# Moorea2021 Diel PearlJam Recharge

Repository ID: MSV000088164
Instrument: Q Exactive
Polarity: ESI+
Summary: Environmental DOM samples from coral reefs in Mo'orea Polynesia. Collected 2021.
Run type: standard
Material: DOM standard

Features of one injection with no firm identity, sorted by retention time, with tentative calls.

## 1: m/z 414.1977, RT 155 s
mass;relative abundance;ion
85.0286;9;C4H5O2+
97.0649;8;C6H9O+
99.0441;32;C5H7O2+
101.0598;100;C5H9O2+
111.0440;9;C6H7O2+
125.0600;14;C7H9O2+
129.0911;40;C7H13O2+
143.0704;17;C7H11O3+
157.0861;24;C8H13O3+
175.0968;23;C8H15O4+
361.0891;11;
361.1310;10;
379.1001;21;
397.1088;12;
What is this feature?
Tentative composition C16H32NO11+. (p = 0.88)

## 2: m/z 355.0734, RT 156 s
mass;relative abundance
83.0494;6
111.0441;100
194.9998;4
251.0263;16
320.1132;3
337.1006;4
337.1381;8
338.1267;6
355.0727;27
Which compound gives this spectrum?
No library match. Tentative formulas, best first: C19H16O5P+, score 0.48. Fragments with one fitting formula: 111.0441 C6H7O2+, 83.0494 C5H7O+.

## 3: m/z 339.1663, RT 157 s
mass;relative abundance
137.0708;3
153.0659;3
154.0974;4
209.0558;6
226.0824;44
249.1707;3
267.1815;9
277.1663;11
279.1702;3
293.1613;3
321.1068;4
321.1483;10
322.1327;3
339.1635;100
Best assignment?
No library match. Tentative formulas, best first: C15H23N4O5+, score 0.73. If right, neutral C15H22N4O5, [M+H]+. Under C15H23N4O5+: fragments: 293.1613 C14H21N4O3+, 277.1663 C14H21N4O2+, 267.1815 C13H23N4O2+, 249.1707 C13H21N4O+, 226.0824 C9H12N3O4+, 209.0558 C9H9N2O4+, 154.0974 C7H12N3O+, 153.0659 C7H9N2O2+, 137.0708 C7H9N2O+.

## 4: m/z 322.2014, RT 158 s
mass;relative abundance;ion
85.0650;2;C5H9O+
95.0492;2;C6H7O+
99.0442;1;C5H7O2+
123.1043;2;
143.0710;1;C7H11O3+
192.1752;2;C13H22N+
208.0470;5;
277.1186;1;
304.1236;3;
304.1574;2;
304.1918;2;C18H26NO3+ (loss of H2O)
305.1141;2;
305.1504;2;
322.2016;100;C18H28NO4+ precursor
Annotation?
Tentative composition C18H28NO4+. (p = 0.68)

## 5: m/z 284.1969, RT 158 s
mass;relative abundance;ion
99.0917;5;C5H11N2+
100.0757;13;C5H10NO+
108.0809;1;C7H10N+
130.0863;1;C6H12NO2+
135.1017;2;C6H15O3+
141.1023;13;C7H13N2O+
154.0863;2;C8H12NO2+
185.1285;27;C9H17N2O2+ (loss of C5H9NO)
239.1500;1;
266.1036;1;
266.1411;1;
266.1761;3;
267.1343;1;
284.1974;100;C14H26N3O3+ precursor
Identity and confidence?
Likely formula C14H25N3O3 ([M+H]+, ion C14H26N3O3+). (p = 0.85)

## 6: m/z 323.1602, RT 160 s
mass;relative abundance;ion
158.0816;4;C7H12NO3+
260.0908;3;
261.1241;3;C14H17N2O3+ (loss of C2H6O2)
277.1192;5;C14H17N2O4+ (loss of C2H6O)
277.1552;3;C15H21N2O3+ (loss of CH2O2)
287.1021;5;
287.1389;3;C16H19N2O3+ (loss of 2 H2O)
291.0975;2;
291.1337;4;C15H19N2O4+ (loss of CH4O)
305.1131;15;
305.1498;27;C16H21N2O4+ (loss of H2O)
306.0963;4;
306.1442;3;
323.1620;100;C16H23N2O5+ precursor
Best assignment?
Tentative composition C16H23N2O5+. This ion alone may not settle the call. (p = 0.65)

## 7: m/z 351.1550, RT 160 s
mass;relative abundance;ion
273.1230;4;C15H17N2O3+ (loss of C2H6O3)
287.1031;3;C15H15N2O4+ (loss of C2H8O2)
289.1554;4;C16H21N2O3+ (loss of CH2O3)
291.1346;4;C15H19N2O4+ (loss of C2H4O2)
301.1177;8;C16H17N2O4+ (loss of CH6O2)
305.1131;4;C15H17N2O5+ (loss of C2H6O)
305.1503;5;C16H21N2O4+ (loss of CH2O2)
315.1329;6;
319.1292;7;C16H19N2O5+ (loss of CH4O)
333.1071;10;
333.1447;28;C17H21N2O5+ (loss of H2O)
333.1830;5;
334.1361;8;
351.1564;100;C17H23N2O6+ precursor
Best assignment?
Likely formula C17H22N2O6 ([M+H]+, ion C17H23N2O6+). (p = 0.84)

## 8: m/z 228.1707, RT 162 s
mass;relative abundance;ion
94.0651;3;
96.0809;3;
124.0759;3;
142.0864;5;C7H12NO2+ (loss of C4H10N2)
150.1278;12;C10H16N+ (loss of CH6N2O2)
168.1384;34;C10H18NO+ (loss of CH4N2O)
186.1490;91;C10H20NO2+ (loss of CH2N2)
196.0966;3;
210.1616;3;
228.1721;100;C11H22N3O2+ precursor
Best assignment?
Tentative composition C11H22N3O2+. (p = 0.80)

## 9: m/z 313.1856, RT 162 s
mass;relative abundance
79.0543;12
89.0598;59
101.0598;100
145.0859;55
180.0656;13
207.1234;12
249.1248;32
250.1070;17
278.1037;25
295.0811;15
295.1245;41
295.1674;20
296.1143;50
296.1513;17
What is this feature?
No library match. No formula scored well. Fragments with one fitting formula: 101.0598 C5H9O2+, 89.0598 C4H9O2+, 79.0543 C6H7+. Possible markers: 89.0598 (polyethylene glycol unit).

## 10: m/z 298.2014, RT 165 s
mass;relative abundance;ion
84.0809;1;C5H10N+
87.0443;2;C4H7O2+
88.0395;4;C3H6NO2+
114.0915;21;C6H12NO+
171.1133;1;
180.1381;1;C11H18NO+
224.1646;2;C13H22NO2+ (loss of C3H6O2)
230.1387;5;C11H20NO4+ (loss of C5H8)
262.1444;1;
280.1189;2;
280.1564;2;
280.1910;4;C16H26NO3+ (loss of H2O)
281.1110;1;
298.2014;100;C16H28NO4+ precursor
Annotation?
Tentative composition C16H28NO4+. (p = 0.84)

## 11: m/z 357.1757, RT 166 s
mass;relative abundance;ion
75.0443;24;C3H7O2+
87.0442;14;C4H7O2+
89.0598;45;C4H9O2+
99.0441;26;C5H7O2+
103.0390;100;C4H7O3+
117.0547;29;C5H9O3+
131.0703;26;C6H11O3+
145.0497;55;C6H9O4+
147.0651;18;C6H11O4+
159.0654;64;C7H11O4+
163.0966;20;C7H15O4+
177.0757;22;C7H13O5+
340.1021;16;
357.1746;44;C14H29O10+ precursor
Identity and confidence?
Likely formula C14H28O10 ([M+H]+, ion C14H29O10+). (p = 0.83)

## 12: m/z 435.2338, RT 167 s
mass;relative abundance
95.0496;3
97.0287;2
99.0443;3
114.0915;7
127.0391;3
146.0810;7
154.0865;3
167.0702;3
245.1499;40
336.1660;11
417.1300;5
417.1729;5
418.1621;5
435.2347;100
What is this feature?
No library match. Tentative formulas, best first: C19H35N2O9+, score 0.47. Fragments with one fitting formula: 154.0865 C8H12NO2+, 146.0810 C6H12NO3+, 127.0391 C6H7O3+, 114.0915 C6H12NO+, 99.0443 C5H7O2+, 97.0287 C5H5O2+, 95.0496 C6H7O+.

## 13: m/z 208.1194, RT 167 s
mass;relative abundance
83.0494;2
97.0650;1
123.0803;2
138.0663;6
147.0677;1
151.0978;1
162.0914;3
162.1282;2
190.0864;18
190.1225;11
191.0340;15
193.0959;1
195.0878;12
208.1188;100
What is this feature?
Tentative composition C9H14N5O+. The call may need more than this one scan.

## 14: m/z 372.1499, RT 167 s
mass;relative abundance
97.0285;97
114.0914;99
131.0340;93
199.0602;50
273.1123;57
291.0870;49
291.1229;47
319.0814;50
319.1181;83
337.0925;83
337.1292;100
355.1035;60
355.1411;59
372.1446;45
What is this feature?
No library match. No formula scored well. Fragments with one fitting formula: 131.0340 C5H7O4+, 114.0914 C6H12NO+, 97.0285 C5H5O2+.

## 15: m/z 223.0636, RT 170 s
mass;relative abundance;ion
77.0059;8;C2H5OS+
87.0442;66;C4H7O2+
105.0006;66;C3H5O2S+
119.0162;100;C4H7O2S+
137.0268;14;C4H9O3S+ (loss of C4H6O2)
191.0371;6;C7H11O4S+ (loss of CH4O)
191.0813;8;
Which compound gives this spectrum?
Tentatively methyl 3-(3-methoxy-3-oxopropyl)sulfinylpropanoate, COC(=O)CCS(=O)CCC(=O)OC (C8H14O5S, [M+H]+). Likely class: Carboxylic acids and derivatives. (p = 0.52).
Ranked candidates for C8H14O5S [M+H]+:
  methyl 3-(3-methoxy-3-oxopropyl)sulfinylpropanoate, COC(=O)CCS(=O)CCC(=O)OC 52%
  not listed 48%
